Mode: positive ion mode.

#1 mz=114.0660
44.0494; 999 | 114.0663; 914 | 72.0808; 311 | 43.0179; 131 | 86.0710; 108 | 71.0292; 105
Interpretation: Likely Creatinine, CN1CC(=O)NC1=N (C4H7N3O, [M+H]+). Likely class: Carboxylic acids and derivatives. Confidence 0.86. The spectrum may be mixed. Elutes at 1004 s. Energy setting: 50.
Possible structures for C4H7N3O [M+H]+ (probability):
- 86% Creatinine, CN1CC(=O)NC1=N
- 14% none of these
Annotated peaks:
- 43.0179: C2H3O+ loss of C2H5N3
- 44.0494: C2H6N+ loss of C2H2N2O
- 86.0710: C3H8N3+ loss of CO
- 114.0663: C4H8N3O+ (precursor)

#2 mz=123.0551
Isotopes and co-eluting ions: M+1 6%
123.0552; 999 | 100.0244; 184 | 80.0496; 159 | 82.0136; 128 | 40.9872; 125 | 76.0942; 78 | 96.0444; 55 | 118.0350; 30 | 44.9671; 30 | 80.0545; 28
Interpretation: Ion formula C6H7N2O+; adduct and structure open. Elutes at 1000 s. Energy setting: 50.

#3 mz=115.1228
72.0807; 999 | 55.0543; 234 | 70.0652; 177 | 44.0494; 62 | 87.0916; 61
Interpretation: Ion C6H15N2+, likely [M+H]+ of C6H14N2; structure open. Confidence 0.74. Elutes at 1002 s. Energy setting: 50.
Possible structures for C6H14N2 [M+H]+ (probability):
- 5% 2,4,5-trimethylimidazolidine, CC1NC(C)C(C)N1
- 4% 2-methyl-1,3-diazepane, CC1NCCCCN1
- 4% N'-ethenylbutane-1,4-diamine, C=CNCCCCN
- 3% 2-(aziridin-1-yl)-2-methylpropan-1-amine, CC(C)(CN)N1CC1
- 84% none of these
Annotated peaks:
- 44.0494: C2H6N+ loss of C4H9N
- 55.0543: C4H7+ loss of C2H8N2
- 70.0652: C4H8N+ loss of C2H7N
- 72.0807: C4H10N+ loss of C2H5N
- 87.0916: C4H11N2+ loss of C2H4

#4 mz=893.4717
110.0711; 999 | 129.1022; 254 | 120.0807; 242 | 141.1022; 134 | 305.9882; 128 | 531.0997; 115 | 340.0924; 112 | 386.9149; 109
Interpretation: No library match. No formula scored well. Elutes at 1005 s. Energy setting: 50.

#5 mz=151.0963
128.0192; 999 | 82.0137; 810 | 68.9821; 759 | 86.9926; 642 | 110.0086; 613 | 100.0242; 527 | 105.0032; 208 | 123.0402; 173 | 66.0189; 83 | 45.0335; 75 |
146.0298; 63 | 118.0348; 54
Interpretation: Ion formula C6H15O4+; adduct and structure open. Much of the strong signal is not assigned to this ion. The spectrum may be mixed. Elutes at 998 s. Energy setting: 50.

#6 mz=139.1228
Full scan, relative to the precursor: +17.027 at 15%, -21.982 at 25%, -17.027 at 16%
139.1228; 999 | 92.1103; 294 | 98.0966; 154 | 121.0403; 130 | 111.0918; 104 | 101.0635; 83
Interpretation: Ion formula C8H15N2+; adduct and structure open. Elutes at 998 s. Energy setting: 50.

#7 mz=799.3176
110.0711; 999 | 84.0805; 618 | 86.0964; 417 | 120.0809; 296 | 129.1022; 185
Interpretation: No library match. No formula scored well. The spectrum may be mixed. Elutes at 1004 s. Energy setting: 50.

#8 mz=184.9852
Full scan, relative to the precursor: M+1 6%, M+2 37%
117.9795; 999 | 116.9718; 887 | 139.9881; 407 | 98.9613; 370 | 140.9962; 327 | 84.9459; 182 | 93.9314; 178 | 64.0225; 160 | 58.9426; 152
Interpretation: Reads as inorganic or metal-containing ion. Confidence 0.80. Elutes at 1003 s. Energy setting: 50.

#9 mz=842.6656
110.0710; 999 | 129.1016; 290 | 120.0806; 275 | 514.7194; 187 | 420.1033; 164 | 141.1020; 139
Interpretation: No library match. No formula scored well. The spectrum may be mixed. Elutes at 998 s. Energy setting: 50.

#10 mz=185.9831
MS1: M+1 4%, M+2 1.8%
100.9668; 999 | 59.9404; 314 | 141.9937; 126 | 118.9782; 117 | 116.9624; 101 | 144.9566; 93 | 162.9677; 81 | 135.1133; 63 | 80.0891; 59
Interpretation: Reads as inorganic or metal-containing ion. Confidence 0.80. Elutes at 999 s. Energy setting: 50.

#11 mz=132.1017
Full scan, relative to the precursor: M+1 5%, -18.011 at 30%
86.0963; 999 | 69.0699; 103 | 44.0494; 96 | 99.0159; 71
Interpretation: Likely Leucine, CC(C)CC(N)C(=O)O or a close isomer (C6H13NO2, [M+H]+). Likely class: Carboxylic acids and derivatives. Confidence 0.82. Elutes at 1003 s. Energy setting: 50.
Possible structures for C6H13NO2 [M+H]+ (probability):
- 82% Leucine, CC(C)CC(N)C(=O)O
- 18% none of these
Annotated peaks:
- 44.0494: C2H6N+ loss of C4H8O2
- 69.0699: C5H9+ loss of CH5NO2
- 86.0963: C5H12N+ loss of CH2O2

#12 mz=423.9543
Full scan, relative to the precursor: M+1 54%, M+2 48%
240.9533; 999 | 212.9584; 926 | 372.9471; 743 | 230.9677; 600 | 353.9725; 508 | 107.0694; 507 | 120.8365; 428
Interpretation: Reads as inorganic or metal-containing ion. Confidence 0.80. Elutes at 1002 s. Energy setting: 50.

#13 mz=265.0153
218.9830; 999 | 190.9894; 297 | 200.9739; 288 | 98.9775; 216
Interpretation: Reads as inorganic or metal-containing ion. Confidence 0.80. Elutes at 997 s. Energy setting: 50.

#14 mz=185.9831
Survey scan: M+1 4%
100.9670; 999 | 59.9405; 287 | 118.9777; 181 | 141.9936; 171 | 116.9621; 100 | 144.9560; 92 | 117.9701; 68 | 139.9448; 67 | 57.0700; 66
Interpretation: Reads as inorganic or metal-containing ion. Confidence 0.80. Elutes at 1003 s. Energy setting: 50.

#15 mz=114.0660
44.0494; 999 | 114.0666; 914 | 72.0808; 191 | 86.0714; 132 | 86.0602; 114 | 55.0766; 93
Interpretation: Likely Creatinine, CN1CC(=O)NC1=N (C4H7N3O, [M+H]+). Likely class: Carboxylic acids and derivatives. Confidence 0.87. The spectrum may be mixed. Elutes at 999 s. Energy setting: 50.
Possible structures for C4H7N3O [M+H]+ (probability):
- 87% Creatinine, CN1CC(=O)NC1=N
- 13% none of these
Annotated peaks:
- 44.0494: C2H6N+ loss of C2H2N2O
- 86.0714: C3H8N3+ loss of CO
- 114.0666: C4H8N3O+ (precursor)

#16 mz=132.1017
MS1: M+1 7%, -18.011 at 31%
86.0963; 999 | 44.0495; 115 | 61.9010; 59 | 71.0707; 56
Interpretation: Ion C6H14NO2+, likely [M+H]+ of C6H13NO2; structure open. Likely class: Carboxylic acids and derivatives. Confidence 0.87. Elutes at 998 s. Energy setting: 50.
Possible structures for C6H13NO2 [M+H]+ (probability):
- 10% N-Methylvaline, CNC(C(=O)O)C(C)C
- 5% Leucine, CC(C)CC(N)C(=O)O
- 85% none of these
Annotated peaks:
- 44.0495: C2H6N+ loss of C4H8O2
- 86.0963: C5H12N+ loss of CH2O2

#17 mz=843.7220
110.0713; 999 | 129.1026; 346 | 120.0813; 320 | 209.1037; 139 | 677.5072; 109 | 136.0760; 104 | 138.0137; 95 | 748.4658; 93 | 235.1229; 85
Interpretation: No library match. No formula scored well. The spectrum may be mixed. Elutes at 999 s. Energy setting: 50.

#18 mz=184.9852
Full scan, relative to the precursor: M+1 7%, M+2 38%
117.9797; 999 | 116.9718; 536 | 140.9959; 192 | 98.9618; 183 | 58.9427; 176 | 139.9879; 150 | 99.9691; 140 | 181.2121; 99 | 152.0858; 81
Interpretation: Reads as inorganic or metal-containing ion. Confidence 0.80. Elutes at 999 s. Energy setting: 50.

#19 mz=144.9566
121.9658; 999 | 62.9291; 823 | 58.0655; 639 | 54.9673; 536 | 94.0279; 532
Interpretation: Reads as inorganic or metal-containing ion. Confidence 0.65. Elutes at 1000 s. Energy setting: 50.

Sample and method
Instrument: Thermo Orbitrap Exploris 240
This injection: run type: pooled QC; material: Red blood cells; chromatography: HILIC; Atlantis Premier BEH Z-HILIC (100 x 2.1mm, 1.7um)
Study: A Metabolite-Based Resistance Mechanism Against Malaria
